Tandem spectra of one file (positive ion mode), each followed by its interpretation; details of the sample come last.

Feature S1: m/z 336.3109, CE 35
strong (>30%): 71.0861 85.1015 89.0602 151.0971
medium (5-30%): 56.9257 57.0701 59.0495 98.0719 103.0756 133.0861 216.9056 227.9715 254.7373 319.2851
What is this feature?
[M+NH4]+ of C18H38O4; probably Triethylene Glycol Monododecyl Ether, CCCCCCCCCCCCOCCOCCOCCO or a near isomer. Likely class: Organooxygen compounds. Retention 0.9 min.
Structure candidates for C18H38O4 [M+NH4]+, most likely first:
  Triethylene Glycol Monododecyl Ether, CCCCCCCCCCCCOCCOCCOCCO 0.76
  2-[2-[2-(10-methylundecoxy)ethoxy]ethoxy]ethanol, CC(C)CCCCCCCCCOCCOCCOCCO 0.03
  other 0.21
Peaks:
  319.2851 C18H39O4+
  151.0971 C6H15O4+
  103.0756 C5H11O2+
  85.1015 C6H13+
  71.0861 C5H11+
  59.0495 C3H7O+
  57.0701 C4H9+

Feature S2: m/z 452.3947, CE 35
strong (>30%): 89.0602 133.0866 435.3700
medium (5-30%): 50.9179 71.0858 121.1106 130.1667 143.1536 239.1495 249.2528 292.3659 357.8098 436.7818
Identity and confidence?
Tentatively CCCCCCCCCCCCCCOCCOCCOCCOCCOCCO or a related isomer (C24H50O6, [M+NH4]+). Retention 1.0 min.
Structure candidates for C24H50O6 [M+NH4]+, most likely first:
  CCCCCCCCCCCCCCOCCOCCOCCOCCOCCO 0.21
  other 0.79
Peaks:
  435.3700 C24H51O6+
  239.1495 C10H23O6+
  71.0858 C5H11+

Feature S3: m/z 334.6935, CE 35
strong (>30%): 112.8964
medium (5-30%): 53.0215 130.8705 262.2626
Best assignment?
Likely inorganic or metal-containing ion. Retention 0.9 min.

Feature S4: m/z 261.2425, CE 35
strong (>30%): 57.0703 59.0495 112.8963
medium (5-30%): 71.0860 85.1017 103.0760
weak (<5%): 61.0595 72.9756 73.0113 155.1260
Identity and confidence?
C15H33O3+; most likely C15H32O3 as [M+H]+. No structure assigned. Likely class: Organooxygen compounds. Retention 0.8 min.
Structure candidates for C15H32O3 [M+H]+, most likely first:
  1-[2-(2-methoxyethoxy)ethoxy]decane, CCCCCCCCCCOCCOCCOC 0.45
  other 0.55
Peaks:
  103.0760 C5H11O2+
  85.1017 C6H13+
  71.0860 C5H11+
  59.0495 C3H7O+
  57.0703 C4H9+

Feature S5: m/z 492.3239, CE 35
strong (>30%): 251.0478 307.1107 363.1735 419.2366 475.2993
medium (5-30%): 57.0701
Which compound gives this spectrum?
Tentatively bis(2,4-ditert-butylphenyl) hydrogen phosphate, CC(C)(C)c1ccc(OP(=O)(O)Oc2ccc(C(C)(C)C)cc2C(C)(C)C)c(C(C)(C)C)c1 (C28H43O4P, [M+NH4]+). Likely class: Organic phosphoric acids and derivatives. Retention 1.0 min.
Structure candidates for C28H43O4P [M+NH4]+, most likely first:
  bis(2,4-ditert-butylphenyl) hydrogen phosphate, CC(C)(C)c1ccc(OP(=O)(O)Oc2ccc(C(C)(C)C)cc2C(C)(C)C)c(C(C)(C)C)c1 0.64
  bis(2,6-ditert-butylphenyl) hydrogen phosphate, CC(C)(C)c1cccc(C(C)(C)C)c1OP(=O)(O)Oc1c(C(C)(C)C)cccc1C(C)(C)C 0.04
  bis(3,5-ditert-butylphenyl) hydrogen phosphate, CC(C)(C)c1cc(OP(=O)(O)Oc2cc(C(C)(C)C)cc(C(C)(C)C)c2)cc(C(C)(C)C)c1 0.03
  other 0.29
Peaks:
  475.2993 C28H44O4P+
  419.2366 C24H36O4P+
  363.1735 C20H28O4P+
  307.1107 C16H20O4P+
  251.0478 C12H12O4P+
  57.0701 C4H9+

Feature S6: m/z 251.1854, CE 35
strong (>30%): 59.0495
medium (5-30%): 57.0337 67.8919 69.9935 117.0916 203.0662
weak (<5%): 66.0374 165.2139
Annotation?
Tentatively Tetrapropylene glycol, CC(O)COC(C)COC(C)COC(C)CO or a related isomer (C12H26O5, [M+H]+). Likely class: Organooxygen compounds. Retention 0.8 min.
Structure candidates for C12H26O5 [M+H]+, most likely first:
  Tetrapropylene glycol, CC(O)COC(C)COC(C)COC(C)CO 0.32
  CC(O)COCC(C)OC(C)COCC(C)O 0.07
  1-[2-[2-(2-hydroxypropoxy)propoxy]propoxy]propan-2-ol, CC(O)COCC(C)OCC(C)OCC(C)O 0.06
  3-[3-[3-(3-hydroxypropoxy)propoxy]propoxy]propan-1-ol, OCCCOCCCOCCCOCCCO 0.04
  other 0.51
Peaks:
  117.0916 C6H13O2+
  59.0495 C3H7O+
  57.0337 C3H5O+

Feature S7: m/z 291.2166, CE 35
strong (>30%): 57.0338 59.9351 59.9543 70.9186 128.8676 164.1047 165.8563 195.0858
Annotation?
Ion formula probably C15H31O5+. Some main peaks are unassigned, so the spectrum may be mixed. Retention 0.9 min.

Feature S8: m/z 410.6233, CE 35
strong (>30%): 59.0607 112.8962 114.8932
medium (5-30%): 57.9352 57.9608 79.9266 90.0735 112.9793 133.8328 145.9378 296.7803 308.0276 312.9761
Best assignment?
Likely inorganic or metal-containing ion. Retention 0.9 min.

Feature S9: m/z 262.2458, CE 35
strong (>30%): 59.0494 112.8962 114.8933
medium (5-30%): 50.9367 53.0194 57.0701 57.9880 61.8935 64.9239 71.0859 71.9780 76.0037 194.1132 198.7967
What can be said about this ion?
The ion is C15H33O3+. The selected precursor is its M+1 isotope peak. The spectrum may be mixed. Retention 0.9 min.

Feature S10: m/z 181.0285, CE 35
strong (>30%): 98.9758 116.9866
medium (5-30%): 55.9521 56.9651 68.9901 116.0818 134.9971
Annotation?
Likely inorganic or metal-containing ion. Retention 0.9 min.

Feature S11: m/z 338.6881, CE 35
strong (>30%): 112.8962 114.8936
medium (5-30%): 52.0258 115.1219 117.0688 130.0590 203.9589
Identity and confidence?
Likely inorganic or metal-containing ion. Retention 0.9 min.

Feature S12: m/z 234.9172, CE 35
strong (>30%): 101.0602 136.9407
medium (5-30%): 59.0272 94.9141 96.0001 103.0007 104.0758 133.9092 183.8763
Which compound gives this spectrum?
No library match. No confident formula. Precursor loses H3PO4 to 136.9407. The spectrum may be mixed. Retention 0.9 min.

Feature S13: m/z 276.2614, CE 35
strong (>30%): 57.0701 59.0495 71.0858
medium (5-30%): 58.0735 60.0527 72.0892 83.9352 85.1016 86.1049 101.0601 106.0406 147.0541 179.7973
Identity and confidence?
C16H35O3+; most likely C16H34O3 as [M+H]+. No structure assigned. The selected precursor is its M+1 isotope peak. Retention 0.8 min.

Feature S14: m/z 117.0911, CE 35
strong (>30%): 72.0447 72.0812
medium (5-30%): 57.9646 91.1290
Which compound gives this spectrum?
Ion formula probably C6H13O2+. May be an in-source fragment. Some main peaks are unassigned, so the spectrum may be mixed. Retention 0.8 min.

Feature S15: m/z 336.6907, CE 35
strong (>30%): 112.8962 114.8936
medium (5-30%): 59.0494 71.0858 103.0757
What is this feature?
Likely inorganic or metal-containing ion. Retention 0.8 min.

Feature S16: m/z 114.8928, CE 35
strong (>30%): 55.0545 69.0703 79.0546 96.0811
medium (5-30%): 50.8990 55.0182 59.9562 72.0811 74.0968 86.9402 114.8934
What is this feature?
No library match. No confident formula. Retention 0.8 min.

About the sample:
Organism or sample type: Vibrio cholerae
Mass spectrometer: Thermo Fusion Orbitrap
Study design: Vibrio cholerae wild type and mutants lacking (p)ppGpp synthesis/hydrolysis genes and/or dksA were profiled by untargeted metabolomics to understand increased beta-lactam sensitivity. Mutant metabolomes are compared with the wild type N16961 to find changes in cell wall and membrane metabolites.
Material: bacterial cells
Method: hilic pos
Strain: N16961 background
Run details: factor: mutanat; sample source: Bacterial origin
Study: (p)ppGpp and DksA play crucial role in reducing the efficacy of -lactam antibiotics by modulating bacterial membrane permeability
